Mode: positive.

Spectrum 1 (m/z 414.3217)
{"peaks": [[81.070, 2], [85.101, 18, "C6H13+"], [89.060, 42], [91.054, 3], [93.070, 9, "C7H9+"], [95.049, 3], [95.086, 2], [121.065, 62, "C8H9O+"], [121.101, 2], [133.086, 23], [135.081, 2], [147.080, 7, "C10H11O+"], [149.096, 3], [165.091, 42, "C10H13O2+"], [177.113, 4], [183.102, 4, "C10H15O3+"], [209.117, 12, "C12H17O3+"], [227.128, 3], [247.207, 5], [271.154, 100, "C14H23O5+"], [291.232, 8], [397.295, 12, "C23H41O5+"]]}
Annotation?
Likely formula C23H40O5 ([M+NH4]+, ion C23H44NO5+). Estimated probability 1.00. tR 10.6 min.
Possible structures for C23H40O5 [M+NH4]+ (probability): CCCCCCC(C)(C)c1ccc(OCCOCCOCCOCCO)cc1: 30% | none of these: 70%

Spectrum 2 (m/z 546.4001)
{"peaks": [[79.055, 12, "C6H7+"], [85.101, 18, "C6H13+"], [89.060, 100], [91.054, 9, "C7H7+"], [93.070, 15, "C7H9+"], [95.049, 10, "C6H7O+"], [95.086, 13, "C7H11+"], [105.070, 13, "C8H9+"], [107.085, 15, "C8H11+"], [119.086, 11, "C9H11+"], [121.065, 41, "C8H9O+"], [121.101, 10, "C9H13+"], [133.086, 61], [133.102, 11, "C10H13+"], [147.081, 22, "C10H11O+"], [149.097, 22, "C10H13O+"], [165.092, 30, "C10H13O2+"], [177.113, 15], [247.206, 20, "C17H27O+"], [291.233, 42, "C19H31O2+"], [403.232, 10, "C20H35O8+"], [529.373, 13, "C29H53O8+"]]}
What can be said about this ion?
[M+NH4]+ of C29H52O8; a weak lead is CCCCCCCCCc1ccc(OCCOCCOCCOCCOCCOCCOCCO)cc1 or something close to it. Estimated probability 0.52. tR 10.6 min.
Possible structures for C29H52O8 [M+NH4]+ (probability): CCCCCCCCCc1ccc(OCCOCCOCCOCCOCCOCCOCCO)cc1: 23% | CCCCCCC(C)(C)c1ccc(OCCOCCOCCOCCOCCOCCOCCO)cc1: 11% | CCCCCCCCCc1ccccc1OCCOCCOCCOCCOCCOCCOCCO: 5% | CCC(C)CCC(CC)c1ccc(OCCOCCOCCOCCOCCOCCOCCO)cc1: 4% | none of these: 57%

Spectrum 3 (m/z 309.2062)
{"peaks": [[81.070, 8, "C6H9+"], [95.086, 6, "C7H11+"], [107.086, 4, "C8H11+"], [109.065, 4, "C7H9O+"], [109.101, 4, "C8H13+"], [111.044, 16, "C6H7O2+"], [121.101, 5, "C9H13+"], [123.117, 5, "C9H15+"], [125.060, 4], [135.117, 7, "C10H15+"], [137.060, 100, "C8H9O2+"], [147.117, 7, "C11H15+"], [149.096, 5, "C10H13O+"], [161.096, 9, "C11H13O+"], [161.133, 5, "C12H17+"], [175.112, 7, "C12H15O+"], [203.180, 9, "C15H23+"], [213.164, 6, "C16H21+"], [231.175, 15, "C16H23O+"], [249.185, 16, "C16H25O2+"], [277.180, 65, "C17H25O3+"], [295.191, 22, "C17H27O4+"]]}
What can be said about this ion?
Likely formula C18H28O4 ([M+H]+, ion C18H29O4+). Estimated probability 0.80. tR 10.5 min.

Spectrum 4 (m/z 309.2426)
{"peaks": [[79.055, 19, "C6H7+"], [81.034, 11, "C5H5O+"], [81.070, 30, "C6H9+"], [91.054, 11, "C7H7+"], [93.070, 33, "C7H9+"], [95.049, 19, "C6H7O+"], [95.086, 23, "C7H11+"], [97.101, 11, "C7H13+"], [105.070, 18, "C8H9+"], [107.086, 27, "C8H11+"], [109.102, 21, "C8H13+"], [119.086, 11, "C9H11+"], [121.101, 13, "C9H13+"], [125.096, 17, "C8H13O+"], [133.101, 27, "C10H13+"], [135.117, 19, "C10H15+"], [147.117, 20, "C11H15+"], [149.133, 13, "C11H17+"], [151.112, 41, "C10H15O+"], [153.091, 11, "C9H13O2+"], [161.132, 18, "C12H17+"], [277.216, 100, "C18H29O2+"]]}
Annotation?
Probably FA 18:3;O methyl ester, C19H32O3, as [M+H]+. Estimated probability 0.74. tR 10.8 min.

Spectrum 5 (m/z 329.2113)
{"peaks": [[79.054, 7, "C6H7+"], [91.054, 6, "C7H7+"], [95.086, 6, "C7H11+"], [97.065, 18, "C6H9O+"], [101.060, 100, "C5H9O2+"], [105.070, 7, "C8H9+"], [107.086, 5, "C8H11+"], [117.070, 10, "C9H9+"], [125.060, 5, "C7H9O2+"], [129.018, 61], [129.055, 53, "C6H9O3+"], [129.069, 10, "C10H9+"], [131.086, 6, "C10H11+"], [139.003, 19], [143.086, 10, "C11H11+"], [149.096, 12, "C10H13O+"], [157.013, 26], [157.102, 5, "C12H13+"], [177.091, 9, "C11H13O2+"], [185.081, 12], [185.133, 13, "C14H17+"], [297.186, 5, "C20H25O2+"]]}
Which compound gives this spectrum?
A weak lead: FA 20:7;O methyl ester, C21H28O3, [M+H]+. Estimated probability 0.55. tR 10.6 min.

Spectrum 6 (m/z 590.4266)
{"peaks": [[79.055, 7, "C6H7+"], [85.101, 18, "C6H13+"], [87.044, 15, "C4H7O2+"], [89.060, 100], [91.054, 6, "C7H7+"], [93.070, 7, "C7H9+"], [105.070, 5, "C8H9+"], [107.086, 5, "C8H11+"], [119.086, 6, "C9H11+"], [121.065, 30, "C8H9O+"], [133.086, 66], [135.081, 10, "C9H11O+"], [147.080, 18, "C10H11O+"], [149.096, 13, "C10H13O+"], [163.112, 10, "C11H15O+"], [165.091, 19, "C10H13O2+"], [177.112, 15], [209.117, 5, "C12H17O3+"], [247.205, 27, "C17H27O+"], [291.232, 30, "C19H31O2+"], [335.260, 7], [573.399, 12, "C31H57O9+"]]}
What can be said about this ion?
[M+NH4]+ of C31H56O9; a weak lead is CCCCCCCCCc1ccc(OCCOCCOCCOCCOCCOCCOCCOCCO)cc1 or something close to it. Class: Phenol ethers. Estimated probability 0.52. tR 10.5 min.
Possible structures for C31H56O9 [M+NH4]+ (probability): CCCCCCCCCc1ccc(OCCOCCOCCOCCOCCOCCOCCOCCO)cc1: 30% | CCCCCCC(C)(C)c1ccc(OCCOCCOCCOCCOCCOCCOCCOCCO)cc1: 20% | none of these: 50%

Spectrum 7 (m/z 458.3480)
{"peaks": [[85.101, 21, "C6H13+"], [87.044, 5, "C4H7O2+"], [89.060, 84], [91.054, 3], [93.070, 9, "C7H9+"], [119.086, 3], [121.065, 75, "C8H9O+"], [133.086, 63], [135.081, 3], [147.081, 11, "C10H11O+"], [149.097, 4, "C10H13O+"], [163.112, 3], [165.091, 52, "C10H13O2+"], [177.112, 9], [209.117, 22, "C12H17O3+"], [227.128, 6, "C12H19O4+"], [247.206, 16, "C17H27O+"], [271.155, 4], [291.232, 22], [315.181, 100, "C16H27O6+"], [377.271, 4], [441.322, 29, "C25H45O6+"]]}
Which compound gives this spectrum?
[M+NH4]+ of C25H44O6; a weak lead is CCCCCCCCCc1ccc(OCCOCCOCCOCCOCCO)cc1 or something close to it. Class: Benzene and substituted derivatives. Estimated probability 0.51. tR 10.6 min.
Possible structures for C25H44O6 [M+NH4]+ (probability): CCCCCCC(C)(C)c1ccc(OCCOCCOCCOCCOCCO)cc1: 28% | CCCCCCCCCc1ccc(OCCOCCOCCOCCOCCO)cc1: 14% | none of these: 58%

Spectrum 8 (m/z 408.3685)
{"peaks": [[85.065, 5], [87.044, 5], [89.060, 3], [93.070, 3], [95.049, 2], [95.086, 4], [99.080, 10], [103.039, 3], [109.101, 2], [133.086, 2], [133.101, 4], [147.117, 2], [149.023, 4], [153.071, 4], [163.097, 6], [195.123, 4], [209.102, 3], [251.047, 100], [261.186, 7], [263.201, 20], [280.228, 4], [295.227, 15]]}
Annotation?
Ion formula probably C22H50NO5+. This scan alone may not settle the call. Some main peaks are unassigned, so the spectrum may be mixed. tR 10.8 min.

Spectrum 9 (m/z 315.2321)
{"peaks": [[81.070, 20, "C6H9+"], [91.054, 21, "C7H7+"], [93.070, 15, "C7H9+"], [95.086, 14, "C7H11+"], [105.070, 13, "C8H9+"], [117.070, 60, "C9H9+"], [119.086, 16, "C9H11+"], [121.101, 12, "C9H13+"], [131.086, 40, "C10H11+"], [133.101, 15, "C10H13+"], [143.086, 13, "C11H11+"], [145.101, 32, "C11H13+"], [159.117, 27, "C12H15+"], [171.117, 14, "C13H15+"], [173.133, 26, "C13H17+"], [185.133, 14, "C14H17+"], [187.148, 15, "C14H19+"], [199.148, 15, "C15H19+"], [241.196, 17, "C18H25+"], [265.195, 26, "C20H25+"], [283.206, 35, "C20H27O+"], [315.232, 100, "precursor"]]}
What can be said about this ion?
A weak lead: FA 20:5;O methyl ester, C21H32O3, [M+H-H2O]+. Estimated probability 0.84. tR 10.6 min.

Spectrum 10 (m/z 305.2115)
{"peaks": [[79.055, 17, "C6H7+"], [81.070, 18, "C6H9+"], [85.101, 26, "C6H13+"], [89.060, 100], [91.054, 22, "C7H7+"], [93.070, 19, "C7H9+"], [95.086, 11, "C7H11+"], [97.101, 20, "C7H13+"], [105.070, 13, "C8H9+"], [107.070, 10, "C4H11O3+"], [107.086, 20, "C8H11+"], [119.086, 26, "C9H11+"], [125.096, 25, "C8H13O+"], [131.086, 18, "C10H11+"], [133.086, 17], [135.080, 10, "C9H11O+"], [143.086, 11, "C11H11+"], [145.101, 19, "C11H13+"], [147.081, 18, "C10H11O+"], [151.097, 30], [203.128, 14], [273.185, 28, "C18H25O2+"]]}
Identity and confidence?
Likely formula C19H28O3 ([M+H]+, ion C19H29O3+). Estimated probability 0.75. tR 10.5 min.

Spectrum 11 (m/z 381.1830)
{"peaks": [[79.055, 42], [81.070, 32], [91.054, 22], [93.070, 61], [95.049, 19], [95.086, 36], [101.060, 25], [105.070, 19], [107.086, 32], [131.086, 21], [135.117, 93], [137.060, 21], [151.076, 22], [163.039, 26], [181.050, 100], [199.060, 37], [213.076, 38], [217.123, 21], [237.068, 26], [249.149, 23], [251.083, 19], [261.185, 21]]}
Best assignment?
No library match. Candidate ion formulas, none certain: C20H30O5P+, score 0.29. Fragments with one fitting formula: 151.076 C9H11O2+, 137.060 C8H9O2+, 135.117 C10H15+, 131.086 C10H11+, 107.086 C8H11+, 105.070 C8H9+, 101.060 C5H9O2+, 95.086 C7H11+, 95.049 C6H7O+, 93.070 C7H9+, 91.054 C7H7+, 81.070 C6H9+, 79.055 C6H7+. tR 10.6 min.

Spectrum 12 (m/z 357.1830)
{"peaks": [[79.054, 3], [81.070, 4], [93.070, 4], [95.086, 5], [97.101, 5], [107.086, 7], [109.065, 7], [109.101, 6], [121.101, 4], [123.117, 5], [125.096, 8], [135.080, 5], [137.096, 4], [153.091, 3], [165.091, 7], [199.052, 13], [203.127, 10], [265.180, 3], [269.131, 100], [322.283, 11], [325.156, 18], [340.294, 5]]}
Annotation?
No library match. Candidate ion formulas, none certain: C18H30O5P+, score 0.45. Precursor loses CH4O to 325.156. Fragments with one fitting formula: 165.091 C10H13O2+, 135.080 C9H11O+, 125.096 C8H13O+, 109.101 C8H13+, 109.065 C7H9O+, 107.086 C8H11+. tR 10.6 min.

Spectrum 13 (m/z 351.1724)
{"peaks": [[107.086, 22, "C8H11+"], [109.101, 33, "C8H13+"], [119.086, 20, "C9H11+"], [121.101, 19, "C9H13+"], [133.101, 26, "C10H13+"], [143.086, 21, "C11H11+"], [157.101, 41, "C12H13+"], [169.102, 18, "C13H13+"], [171.117, 79, "C13H15+"], [173.133, 21, "C13H17+"], [185.133, 33, "C14H17+"], [195.117, 24, "C15H15+"], [197.133, 63, "C15H17+"], [199.112, 46, "C14H15O+"], [207.094, 31], [211.148, 31, "C16H19+"], [212.156, 19, "C16H20+•"], [213.164, 49, "C16H21+"], [237.164, 25, "C18H21+"], [249.185, 43, "C16H25O2+"], [255.175, 100, "C18H23O+"], [291.151, 21, "C19H24K+"]]}
What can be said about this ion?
Ion formula probably C21H28KO2+. Another ion of the same compound would help confirm this. Estimated probability 0.58. tR 10.5 min.

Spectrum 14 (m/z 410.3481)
{"peaks": [[79.054, 14, "C6H7+"], [81.070, 9, "C6H9+"], [85.101, 17, "C6H13+"], [89.060, 100], [91.054, 11, "C7H7+"], [93.070, 17, "C7H9+"], [95.086, 10, "C7H11+"], [105.070, 13, "C8H9+"], [109.101, 9, "C8H13+"], [119.086, 8, "C9H11+"], [121.101, 19, "C9H13+"], [131.085, 13, "C10H11+"], [133.086, 59], [133.102, 9, "C10H13+"], [145.086, 8, "C7H13O3+"], [149.023, 8], [151.112, 25, "C10H15O+"], [177.112, 12], [239.149, 34, "C10H23O6+"], [309.280, 10, "C20H37O2+"], [329.212, 13], [393.321, 31, "C21H45O6+"]]}
What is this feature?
Ion formula probably C21H48NO6+. Estimated probability 0.68. tR 10.5 min.
Possible structures for C21H44O6 [M+NH4]+ (probability): 2-[2-[2-[2-(2-undecoxyethoxy)ethoxy]ethoxy]ethoxy]ethanol, CCCCCCCCCCCOCCOCCOCCOCCOCCO: 38% | none of these: 62%

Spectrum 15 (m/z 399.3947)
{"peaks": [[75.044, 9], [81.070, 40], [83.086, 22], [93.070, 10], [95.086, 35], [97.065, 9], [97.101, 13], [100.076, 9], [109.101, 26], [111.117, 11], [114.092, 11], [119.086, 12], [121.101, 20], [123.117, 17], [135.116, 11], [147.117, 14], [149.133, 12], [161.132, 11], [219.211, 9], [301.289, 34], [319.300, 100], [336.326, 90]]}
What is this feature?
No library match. Candidate ion formulas, none certain: C24H51N2O2+, score 0.45. Fragments with one fitting formula: 161.132 C12H17+, 149.133 C11H17+, 147.117 C11H15+, 123.117 C9H15+, 121.101 C9H13+, 119.086 C9H11+, 114.092 C6H12NO+, 111.117 C8H15+, 109.101 C8H13+, 100.076 C5H10NO+, 97.101 C7H13+, 97.065 C6H9O+, 95.086 C7H11+, 93.070 C7H9+, 83.086 C6H11+, 81.070 C6H9+, 75.044 C3H7O2+. tR 10.8 min.

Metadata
Source given for the study: Ocean Environmental Samples
MS platform: Q Exactive
Study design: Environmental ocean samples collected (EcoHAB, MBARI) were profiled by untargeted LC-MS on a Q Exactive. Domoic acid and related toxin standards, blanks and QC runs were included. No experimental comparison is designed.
Method: Q Exactive
Data set: 220420 EcoHABMBARI0421 EnvMetabOrbi
Tags: Ocean
Accession: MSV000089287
